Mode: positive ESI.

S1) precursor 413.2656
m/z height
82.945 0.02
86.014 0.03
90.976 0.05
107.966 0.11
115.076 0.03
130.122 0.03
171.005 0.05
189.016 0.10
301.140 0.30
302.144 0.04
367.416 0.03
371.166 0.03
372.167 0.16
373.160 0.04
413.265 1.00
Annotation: [M+Na]+ of C24H38O4; a weak lead is Diisooctyl phthalate, CC(C)CCCCCOC(=O)c1ccccc1C(=O)OCCCCCC(C)C or something close to it. Likely class: Benzene and substituted derivatives. Observed at 711 s.
Ranked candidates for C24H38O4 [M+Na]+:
Dioctyl Phthalate, CCCCCCCCOC(=O)c1ccccc1C(=O)OCCCCCCCC (30%)
Diisooctyl phthalate, CC(C)CCCCCOC(=O)c1ccccc1C(=O)OCCCCCC(C)C (21%)
CCCCCCC(C)OC(=O)c1ccccc1C(=O)OC(C)CCCCCC (5%)
none of these (44%)
Annotated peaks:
115.076: C6H11O2+
189.016: C8H6NaO4+
301.140: C16H22NaO4+
413.265: precursor

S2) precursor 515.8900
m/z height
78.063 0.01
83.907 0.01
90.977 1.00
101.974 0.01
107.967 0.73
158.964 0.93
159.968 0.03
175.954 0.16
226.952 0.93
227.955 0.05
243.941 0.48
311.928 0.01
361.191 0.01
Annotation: Reads as inorganic or metal-containing ion. Observed at 711 s.

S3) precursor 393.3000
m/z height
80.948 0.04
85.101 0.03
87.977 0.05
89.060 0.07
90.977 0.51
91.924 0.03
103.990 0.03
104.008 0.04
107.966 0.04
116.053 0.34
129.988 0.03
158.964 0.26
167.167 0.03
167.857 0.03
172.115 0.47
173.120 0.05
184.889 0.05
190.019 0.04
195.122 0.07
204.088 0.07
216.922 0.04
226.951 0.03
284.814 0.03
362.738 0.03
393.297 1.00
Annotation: Unassigned. Observed at 713 s.

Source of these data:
Acquired on: Q Exactive
Method: positive mode
Run type: blank
Project: Marine DOM Hawaii K-Bay Survey
Tags: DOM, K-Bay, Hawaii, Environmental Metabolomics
